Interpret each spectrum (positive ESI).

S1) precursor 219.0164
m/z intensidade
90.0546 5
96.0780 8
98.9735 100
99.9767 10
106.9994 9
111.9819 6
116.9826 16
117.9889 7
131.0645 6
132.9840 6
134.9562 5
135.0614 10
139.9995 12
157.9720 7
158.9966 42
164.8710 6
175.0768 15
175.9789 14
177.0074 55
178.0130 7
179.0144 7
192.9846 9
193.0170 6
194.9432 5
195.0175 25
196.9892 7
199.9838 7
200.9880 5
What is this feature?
Reads as metal adduct ion. (p = 0.79). RT 2.9 min.

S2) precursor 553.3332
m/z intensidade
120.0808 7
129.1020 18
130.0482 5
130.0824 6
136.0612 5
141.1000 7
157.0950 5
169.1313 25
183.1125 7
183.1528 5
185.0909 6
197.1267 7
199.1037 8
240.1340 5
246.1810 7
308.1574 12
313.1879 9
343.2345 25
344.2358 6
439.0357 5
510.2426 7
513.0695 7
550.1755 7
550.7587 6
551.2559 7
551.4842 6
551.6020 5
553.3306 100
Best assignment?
By mass alone: 130.0482 C5H8NO3+, 129.1020 C6H13N2O+. RT 3.8 min.

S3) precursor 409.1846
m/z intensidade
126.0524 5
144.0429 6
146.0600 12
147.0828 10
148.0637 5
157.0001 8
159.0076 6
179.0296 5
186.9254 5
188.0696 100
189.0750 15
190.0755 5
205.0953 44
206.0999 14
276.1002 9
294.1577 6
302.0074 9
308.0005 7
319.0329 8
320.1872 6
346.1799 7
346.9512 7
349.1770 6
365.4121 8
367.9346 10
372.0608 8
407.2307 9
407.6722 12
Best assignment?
Best ion formula, uncertain: C22H25N4O4+. (p = 0.53). RT 2.9 min.

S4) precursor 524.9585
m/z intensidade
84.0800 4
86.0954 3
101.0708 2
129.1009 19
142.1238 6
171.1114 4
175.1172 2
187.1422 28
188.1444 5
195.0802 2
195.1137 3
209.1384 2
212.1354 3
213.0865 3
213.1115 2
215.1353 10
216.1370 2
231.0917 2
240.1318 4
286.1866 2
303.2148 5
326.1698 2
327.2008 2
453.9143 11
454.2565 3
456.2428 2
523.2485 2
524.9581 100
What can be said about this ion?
By mass alone: 101.0708 C4H9N2O+, 86.0954 C5H12N+, 84.0800 C5H10N+. RT 3.6 min.

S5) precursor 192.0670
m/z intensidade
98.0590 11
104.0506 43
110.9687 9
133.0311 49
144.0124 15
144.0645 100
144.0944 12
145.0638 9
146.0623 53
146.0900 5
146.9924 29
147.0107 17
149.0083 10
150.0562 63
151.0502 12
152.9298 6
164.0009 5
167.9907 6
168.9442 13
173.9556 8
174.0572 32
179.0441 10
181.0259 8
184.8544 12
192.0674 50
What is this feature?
Neutral losses: C2H2O to 150.0562, CH2O2 to 146.0623. By mass alone: 144.0645 C6H10NO3+. RT 3.1 min.

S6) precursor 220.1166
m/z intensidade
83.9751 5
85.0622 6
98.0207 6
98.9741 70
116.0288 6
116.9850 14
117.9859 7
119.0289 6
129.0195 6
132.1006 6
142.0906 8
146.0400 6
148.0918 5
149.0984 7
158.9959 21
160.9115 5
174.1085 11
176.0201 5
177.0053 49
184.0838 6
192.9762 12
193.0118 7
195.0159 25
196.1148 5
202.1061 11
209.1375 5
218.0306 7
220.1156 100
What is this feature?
Neutral losses: H2O to 202.1061. Ion formula C9H18NO5+; adduct and structure open. This scan alone may not settle the call. Some main peaks are unassigned, so the spectrum may be mixed. RT 1.2 min.

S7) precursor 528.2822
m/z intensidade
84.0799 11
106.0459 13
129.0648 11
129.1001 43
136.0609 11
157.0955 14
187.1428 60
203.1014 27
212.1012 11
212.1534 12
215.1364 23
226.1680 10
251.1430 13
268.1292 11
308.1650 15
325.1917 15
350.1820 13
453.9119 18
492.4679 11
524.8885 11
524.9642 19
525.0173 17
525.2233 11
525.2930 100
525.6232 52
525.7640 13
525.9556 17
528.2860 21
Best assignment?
By mass alone: 136.0609 C5H6N5+, 129.0648 C5H9N2O2+, 84.0799 C5H10N+. RT 3.7 min.

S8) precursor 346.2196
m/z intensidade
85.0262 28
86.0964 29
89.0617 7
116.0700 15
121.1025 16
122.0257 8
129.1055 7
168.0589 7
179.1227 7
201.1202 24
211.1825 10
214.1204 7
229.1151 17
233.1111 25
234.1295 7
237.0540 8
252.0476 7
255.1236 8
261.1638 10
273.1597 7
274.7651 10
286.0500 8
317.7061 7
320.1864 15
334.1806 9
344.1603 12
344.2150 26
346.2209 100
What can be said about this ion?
By mass alone: 116.0700 C5H10NO2+, 86.0964 C5H12N+. Often a marker: 86.0964 (leucine or isoleucine immonium); isomers are possible. RT 3.7 min.

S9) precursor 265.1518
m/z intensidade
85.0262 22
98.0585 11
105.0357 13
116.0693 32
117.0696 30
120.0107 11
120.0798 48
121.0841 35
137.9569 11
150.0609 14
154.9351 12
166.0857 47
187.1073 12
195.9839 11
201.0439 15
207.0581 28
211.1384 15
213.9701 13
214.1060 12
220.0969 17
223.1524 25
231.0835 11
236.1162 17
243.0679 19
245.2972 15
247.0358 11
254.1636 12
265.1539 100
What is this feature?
By mass alone: 120.0798 C8H10N+, 116.0693 C5H10NO2+. Often a marker: 120.0798 (phenylalanine immonium); isomers are possible. RT 3.6 min.

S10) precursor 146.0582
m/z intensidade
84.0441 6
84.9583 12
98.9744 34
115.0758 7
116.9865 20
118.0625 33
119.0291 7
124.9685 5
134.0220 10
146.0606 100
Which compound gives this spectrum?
Neutral losses: CO to 118.0625. By mass alone: 84.0441 C4H6NO+. Often a marker: 84.0441 (glutamate or glutamine fragment); isomers are possible. RT 2.3 min.

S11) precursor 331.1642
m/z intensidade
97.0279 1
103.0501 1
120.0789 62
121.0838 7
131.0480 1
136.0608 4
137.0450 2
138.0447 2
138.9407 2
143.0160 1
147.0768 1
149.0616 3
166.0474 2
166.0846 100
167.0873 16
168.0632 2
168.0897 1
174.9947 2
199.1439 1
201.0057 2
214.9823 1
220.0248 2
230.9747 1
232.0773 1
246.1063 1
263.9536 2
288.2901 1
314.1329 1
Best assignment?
Likely Phenylalanine, NC(Cc1ccccc1)C(=O)O (C9H11NO2, [2M+H]+). Another ion of the same compound would help confirm this. (p = 0.82). RT 1.2 min.

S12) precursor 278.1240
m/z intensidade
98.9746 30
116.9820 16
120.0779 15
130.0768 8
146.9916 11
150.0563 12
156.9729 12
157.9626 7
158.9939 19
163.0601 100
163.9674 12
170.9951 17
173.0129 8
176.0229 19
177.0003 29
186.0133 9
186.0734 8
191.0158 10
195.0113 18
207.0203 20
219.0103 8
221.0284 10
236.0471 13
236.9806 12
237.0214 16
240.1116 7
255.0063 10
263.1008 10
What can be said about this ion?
[M+H]+ of C12H15N5O3; best candidate, uncertain: Queuine, Nc1nc2[nH]cc(CNC3C=CC(O)C3O)c2c(=O)[nH]1. Some main peaks are unassigned, so the spectrum may be mixed. RT 1.0 min.

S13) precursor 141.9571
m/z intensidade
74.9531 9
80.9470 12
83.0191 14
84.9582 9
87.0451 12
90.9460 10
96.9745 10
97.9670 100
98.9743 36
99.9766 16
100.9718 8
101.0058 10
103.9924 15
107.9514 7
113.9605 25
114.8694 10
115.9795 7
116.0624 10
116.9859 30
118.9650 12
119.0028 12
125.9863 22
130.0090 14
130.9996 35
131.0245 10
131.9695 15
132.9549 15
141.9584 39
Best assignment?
Reads as inorganic or metal-containing ion. (p = 0.65). RT 2.6 min.

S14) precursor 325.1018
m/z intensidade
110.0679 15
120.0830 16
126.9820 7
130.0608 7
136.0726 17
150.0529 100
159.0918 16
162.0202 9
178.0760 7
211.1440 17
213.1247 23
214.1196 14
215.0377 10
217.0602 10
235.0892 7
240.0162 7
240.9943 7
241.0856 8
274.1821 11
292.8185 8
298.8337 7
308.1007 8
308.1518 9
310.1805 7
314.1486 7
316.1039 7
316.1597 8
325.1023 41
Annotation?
Ion formula C14H17N2O7+; adduct and structure open. This scan alone may not settle the call. (p = 0.97). RT 3.3 min.

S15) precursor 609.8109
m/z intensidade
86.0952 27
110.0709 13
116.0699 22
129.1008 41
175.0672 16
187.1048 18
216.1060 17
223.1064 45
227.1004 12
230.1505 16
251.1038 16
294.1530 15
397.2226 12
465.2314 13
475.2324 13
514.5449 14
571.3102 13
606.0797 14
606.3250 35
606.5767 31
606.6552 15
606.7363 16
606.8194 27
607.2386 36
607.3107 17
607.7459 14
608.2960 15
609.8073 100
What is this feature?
By mass alone: 116.0699 C5H10NO2+, 86.0952 C5H12N+. Often a marker: 86.0952 (leucine or isoleucine immonium); isomers are possible. RT 3.9 min.

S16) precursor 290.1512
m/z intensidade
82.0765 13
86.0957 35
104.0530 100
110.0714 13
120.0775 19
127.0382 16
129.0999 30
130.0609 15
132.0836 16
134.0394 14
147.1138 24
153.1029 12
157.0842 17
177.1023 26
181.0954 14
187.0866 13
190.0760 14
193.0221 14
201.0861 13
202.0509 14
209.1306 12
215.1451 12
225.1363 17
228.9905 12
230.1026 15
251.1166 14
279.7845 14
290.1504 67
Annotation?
By mass alone: 127.0382 C6H7O3+, 86.0957 C5H12N+. Often a marker: 86.0957 (leucine or isoleucine immonium); isomers are possible. RT 3.8 min.

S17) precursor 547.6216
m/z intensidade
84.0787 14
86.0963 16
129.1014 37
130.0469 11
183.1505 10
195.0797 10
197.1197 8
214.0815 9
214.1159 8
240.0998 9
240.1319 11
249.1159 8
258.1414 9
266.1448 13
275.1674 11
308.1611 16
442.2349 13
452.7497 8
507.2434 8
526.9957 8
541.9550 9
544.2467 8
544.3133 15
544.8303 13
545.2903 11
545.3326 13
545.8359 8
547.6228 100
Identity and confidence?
By mass alone: 129.1014 C6H13N2O+, 86.0963 C5H12N+. Often a marker: 86.0963 (leucine or isoleucine immonium); isomers are possible. RT 3.8 min.

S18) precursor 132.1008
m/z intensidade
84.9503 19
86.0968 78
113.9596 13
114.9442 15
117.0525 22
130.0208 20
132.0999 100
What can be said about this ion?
Best ion formula, uncertain: C6H14NO2+. Possibly formed in the source. RT 2.2 min.

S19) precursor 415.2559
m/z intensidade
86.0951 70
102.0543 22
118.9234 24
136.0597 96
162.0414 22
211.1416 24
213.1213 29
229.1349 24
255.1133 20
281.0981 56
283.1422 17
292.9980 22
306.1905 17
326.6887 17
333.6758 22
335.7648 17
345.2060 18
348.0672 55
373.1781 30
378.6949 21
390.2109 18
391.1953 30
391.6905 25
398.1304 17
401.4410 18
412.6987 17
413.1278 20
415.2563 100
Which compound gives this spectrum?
By mass alone: 102.0543 C4H8NO2+, 86.0951 C5H12N+. Often a marker: 86.0951 (leucine or isoleucine immonium); isomers are possible. RT 3.7 min.

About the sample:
Organism or sample type: Mus musculus
Instrument: maXis
Run details: health: autism spectrum disorder model
Data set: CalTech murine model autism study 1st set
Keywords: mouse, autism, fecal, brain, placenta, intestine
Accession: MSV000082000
